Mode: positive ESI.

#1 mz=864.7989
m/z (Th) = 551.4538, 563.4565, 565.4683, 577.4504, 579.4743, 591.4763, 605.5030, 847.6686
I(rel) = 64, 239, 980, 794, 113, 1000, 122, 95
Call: Ion formula C54H106NO6+; adduct and structure open. A better scan would help confirm this. Some main peaks are unassigned, so the spectrum may be mixed. Eluted at 28.3 min.

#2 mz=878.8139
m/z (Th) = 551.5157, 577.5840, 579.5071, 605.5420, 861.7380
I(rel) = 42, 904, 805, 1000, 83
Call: Ion formula C55H108NO6+; adduct and structure open. A better scan would help confirm this. Eluted at 28.5 min.

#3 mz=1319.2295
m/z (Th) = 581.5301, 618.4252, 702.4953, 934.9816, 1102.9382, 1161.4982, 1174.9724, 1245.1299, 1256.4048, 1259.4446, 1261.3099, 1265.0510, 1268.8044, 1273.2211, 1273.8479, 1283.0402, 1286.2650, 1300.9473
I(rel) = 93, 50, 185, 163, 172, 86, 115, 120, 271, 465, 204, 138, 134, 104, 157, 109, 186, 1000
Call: Ion formula C90H160NO4+; adduct and structure open. Another ion of the same compound would help confirm this. Some main peaks are unassigned, so the spectrum may be mixed. Eluted at 28.9 min.

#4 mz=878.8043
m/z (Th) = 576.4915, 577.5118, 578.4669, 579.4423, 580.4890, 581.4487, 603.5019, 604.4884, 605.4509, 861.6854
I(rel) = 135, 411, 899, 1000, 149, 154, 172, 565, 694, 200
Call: Tentative composition C55H106NO6+. What was isolated is the M+2 isotope of that ion. Eluted at 28.1 min.

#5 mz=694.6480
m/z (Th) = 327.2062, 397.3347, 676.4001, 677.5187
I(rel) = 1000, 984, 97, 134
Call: Tentative composition C47H84NO2+. A better scan would help confirm this. Eluted at 28.8 min.

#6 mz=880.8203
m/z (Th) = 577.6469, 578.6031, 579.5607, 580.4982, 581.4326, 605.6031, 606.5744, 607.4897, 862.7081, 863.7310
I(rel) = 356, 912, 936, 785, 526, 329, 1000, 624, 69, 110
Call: Tentative composition C55H108NO6+. What was isolated is the M+2 isotope of that ion. Eluted at 28.5 min.

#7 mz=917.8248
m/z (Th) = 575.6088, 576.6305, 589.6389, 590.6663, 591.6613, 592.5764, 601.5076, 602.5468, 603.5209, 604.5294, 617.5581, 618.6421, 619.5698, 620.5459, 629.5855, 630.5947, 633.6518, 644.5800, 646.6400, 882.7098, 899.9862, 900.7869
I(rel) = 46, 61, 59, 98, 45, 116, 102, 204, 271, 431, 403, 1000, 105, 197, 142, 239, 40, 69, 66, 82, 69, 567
ann = -, -, C40H81N2+, -, -, -, C38H67NO4+•, -, C38H69NO4+•, C38H70NO4+, -, -, -, C38H72N2O4+•, C42H77O3+, C42H78O3+•, C43H85O2+, C38H78NO6+, -, -, -, -
Call: Tentative composition C57H109N2O6+. Another ion of the same compound would help confirm this. Eluted at 28.2 min.

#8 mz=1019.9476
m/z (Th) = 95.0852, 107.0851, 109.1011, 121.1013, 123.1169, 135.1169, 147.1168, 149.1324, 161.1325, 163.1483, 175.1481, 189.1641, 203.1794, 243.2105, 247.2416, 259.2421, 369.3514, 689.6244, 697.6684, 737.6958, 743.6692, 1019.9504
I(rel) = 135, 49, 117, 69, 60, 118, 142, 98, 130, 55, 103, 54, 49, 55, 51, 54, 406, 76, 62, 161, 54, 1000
ann = C7H11+, C8H11+, C8H13+, C9H13+, C9H15+, C10H15+, C11H15+, C11H17+, C12H17+, C12H19+, C13H19+, C14H21+, C15H23+, C18H27+, C18H31+, C19H31+, C27H45+, C48H81O2+, -, C54H89+, C52H87O2+, C72H123O2+ (precursor)
Call: C72H123O2+; most likely C72H122O2 as [M+H]+. No structure assigned. A better scan would help confirm this. Eluted at 29.0 min.
Structure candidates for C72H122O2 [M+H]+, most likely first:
  CC(C)CCCC(C)C1CCC2C3CC=C4CC(CCCCCCCCC=CCCCCCCCC(=O)OC5CCC6(C)C(=CCC7C6CCC6(C)C(C(C)CCCC(C)C)CCC76)C5)CCC4(C)C3CCC12C (0.25)
  something else (0.75)

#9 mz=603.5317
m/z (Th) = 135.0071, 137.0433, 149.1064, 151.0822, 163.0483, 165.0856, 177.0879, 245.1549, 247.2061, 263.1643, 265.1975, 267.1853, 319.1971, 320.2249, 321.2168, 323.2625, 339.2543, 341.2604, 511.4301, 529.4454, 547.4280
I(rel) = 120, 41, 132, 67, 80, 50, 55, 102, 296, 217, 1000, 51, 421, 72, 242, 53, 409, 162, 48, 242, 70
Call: Ion formula C39H71O4+; adduct and structure open. A better scan would help confirm this. Eluted at 28.2 min.

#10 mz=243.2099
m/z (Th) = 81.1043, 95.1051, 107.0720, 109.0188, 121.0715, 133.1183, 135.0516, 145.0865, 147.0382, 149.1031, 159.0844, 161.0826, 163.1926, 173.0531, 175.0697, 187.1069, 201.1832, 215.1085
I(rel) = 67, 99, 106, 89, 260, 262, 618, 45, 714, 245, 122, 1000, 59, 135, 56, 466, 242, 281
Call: Ion formula C18H27+; adduct and structure open. A better scan would help confirm this. Some main peaks are unassigned, so the spectrum may be mixed. Eluted at 28.4 min.

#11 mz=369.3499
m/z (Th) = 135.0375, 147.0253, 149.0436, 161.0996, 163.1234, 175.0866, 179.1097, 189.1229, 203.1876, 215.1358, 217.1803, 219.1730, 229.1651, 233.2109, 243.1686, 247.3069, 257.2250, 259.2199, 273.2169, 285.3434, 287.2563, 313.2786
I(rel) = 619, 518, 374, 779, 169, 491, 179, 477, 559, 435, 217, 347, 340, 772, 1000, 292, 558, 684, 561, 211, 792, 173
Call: Ion formula C27H45+; adduct and structure open. A better scan would help confirm this. Some main peaks are unassigned, so the spectrum may be mixed. Eluted at 28.5 min.

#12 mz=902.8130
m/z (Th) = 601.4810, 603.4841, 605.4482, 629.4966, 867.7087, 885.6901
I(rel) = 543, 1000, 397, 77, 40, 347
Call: Ion formula C57H108NO6+; adduct and structure open. Some main peaks are unassigned, so the spectrum may be mixed. Eluted at 28.1 min.

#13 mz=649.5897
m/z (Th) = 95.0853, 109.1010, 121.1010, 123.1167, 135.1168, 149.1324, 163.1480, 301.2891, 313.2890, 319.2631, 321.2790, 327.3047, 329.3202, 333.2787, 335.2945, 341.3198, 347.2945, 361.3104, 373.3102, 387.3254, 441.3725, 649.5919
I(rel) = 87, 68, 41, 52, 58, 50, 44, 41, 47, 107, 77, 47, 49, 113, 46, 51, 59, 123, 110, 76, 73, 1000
ann = C7H11+, C8H13+, C9H13+, C9H15+, C10H15+, C11H17+, C12H19+, C22H37+, C23H37+, C21H35O2+, C21H37O2+, C24H39+, C24H41+, C22H37O2+, C22H39O2+, C25H41+, C23H39O2+, C24H41O2+, C25H41O2+, C26H43O2+, C30H49O2+, C45H77O2+ (precursor)
Call: Tentative composition C45H77O2+. Eluted at 28.4 min.

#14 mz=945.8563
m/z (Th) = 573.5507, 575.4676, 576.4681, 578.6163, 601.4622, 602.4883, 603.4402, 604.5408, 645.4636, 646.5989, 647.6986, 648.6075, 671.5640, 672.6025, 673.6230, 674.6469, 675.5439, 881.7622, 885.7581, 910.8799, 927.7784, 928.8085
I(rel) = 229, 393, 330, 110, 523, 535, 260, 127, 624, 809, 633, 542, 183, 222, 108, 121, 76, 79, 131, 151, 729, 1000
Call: Ion formula C59H113N2O6+; adduct and structure open. Another ion of the same compound would help confirm this. Eluted at 28.5 min.

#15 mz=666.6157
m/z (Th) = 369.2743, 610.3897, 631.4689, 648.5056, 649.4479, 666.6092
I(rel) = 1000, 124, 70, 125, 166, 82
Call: Tentative composition C45H80NO2+. A better scan would help confirm this. Some main peaks are unassigned, so the spectrum may be mixed. Eluted at 28.7 min.

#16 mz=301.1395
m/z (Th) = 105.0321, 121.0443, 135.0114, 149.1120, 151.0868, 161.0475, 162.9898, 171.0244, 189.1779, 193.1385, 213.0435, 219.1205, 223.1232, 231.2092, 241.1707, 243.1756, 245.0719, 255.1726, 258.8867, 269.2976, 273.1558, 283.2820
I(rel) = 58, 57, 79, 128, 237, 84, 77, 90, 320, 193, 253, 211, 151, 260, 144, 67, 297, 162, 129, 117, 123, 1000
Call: Tentative composition C16H22NaO4+. A better scan would help confirm this. Eluted at 28.7 min.

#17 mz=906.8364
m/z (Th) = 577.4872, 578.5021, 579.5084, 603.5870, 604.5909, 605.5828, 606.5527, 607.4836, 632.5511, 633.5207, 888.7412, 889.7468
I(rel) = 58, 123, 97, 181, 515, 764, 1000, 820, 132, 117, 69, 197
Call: Tentative composition C57H110NO6+. What was isolated is the M+2 isotope of that ion. Eluted at 28.5 min.

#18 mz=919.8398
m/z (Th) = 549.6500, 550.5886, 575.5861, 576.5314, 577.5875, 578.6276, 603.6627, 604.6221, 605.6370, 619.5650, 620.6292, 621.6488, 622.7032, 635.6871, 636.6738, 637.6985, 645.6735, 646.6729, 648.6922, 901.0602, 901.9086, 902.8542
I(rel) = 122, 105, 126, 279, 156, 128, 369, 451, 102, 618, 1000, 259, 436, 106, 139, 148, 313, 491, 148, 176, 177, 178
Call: Tentative composition C57H111N2O6+. Another ion of the same compound would help confirm this. Eluted at 28.5 min.

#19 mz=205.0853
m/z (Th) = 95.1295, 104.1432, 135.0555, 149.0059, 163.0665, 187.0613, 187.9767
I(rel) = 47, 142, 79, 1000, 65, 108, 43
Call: Ion formula C12H13O3+; adduct and structure open. A better scan would help confirm this. Some main peaks are unassigned, so the spectrum may be mixed. Eluted at 28.8 min.

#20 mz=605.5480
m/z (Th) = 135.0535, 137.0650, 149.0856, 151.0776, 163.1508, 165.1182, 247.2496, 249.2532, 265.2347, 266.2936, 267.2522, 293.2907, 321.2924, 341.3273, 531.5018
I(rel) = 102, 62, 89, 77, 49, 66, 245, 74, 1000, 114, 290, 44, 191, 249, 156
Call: Ion formula C39H73O4+; adduct and structure open. A better scan would help confirm this. Some main peaks are unassigned, so the spectrum may be mixed. Eluted at 28.5 min.

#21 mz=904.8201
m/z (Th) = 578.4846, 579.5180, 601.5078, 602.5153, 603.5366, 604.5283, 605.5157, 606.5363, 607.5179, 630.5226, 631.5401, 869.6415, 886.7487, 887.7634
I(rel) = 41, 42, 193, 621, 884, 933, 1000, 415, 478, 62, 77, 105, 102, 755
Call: Tentative composition C57H108NO6+. What was isolated is the M+2 isotope of that ion. Eluted at 28.2 min.

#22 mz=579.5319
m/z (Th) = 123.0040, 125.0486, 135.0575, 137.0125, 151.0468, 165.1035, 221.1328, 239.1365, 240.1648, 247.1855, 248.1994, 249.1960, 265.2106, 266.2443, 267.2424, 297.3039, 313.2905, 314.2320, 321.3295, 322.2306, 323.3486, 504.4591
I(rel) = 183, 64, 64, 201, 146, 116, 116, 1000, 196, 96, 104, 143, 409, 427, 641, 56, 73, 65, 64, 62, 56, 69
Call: Ion formula C37H71O4+; adduct and structure open. A better scan would help confirm this. Eluted at 28.6 min.

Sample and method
Organism: Homo sapiens
Mass spectrometer: LTQ Velos ETD
Study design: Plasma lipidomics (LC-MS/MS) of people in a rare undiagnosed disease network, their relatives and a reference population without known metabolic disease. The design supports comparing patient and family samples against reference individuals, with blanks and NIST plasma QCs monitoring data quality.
Material: blood plasma
Clinical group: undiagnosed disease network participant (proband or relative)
Method: LC-MS/MS lipidomics positive mode
Project: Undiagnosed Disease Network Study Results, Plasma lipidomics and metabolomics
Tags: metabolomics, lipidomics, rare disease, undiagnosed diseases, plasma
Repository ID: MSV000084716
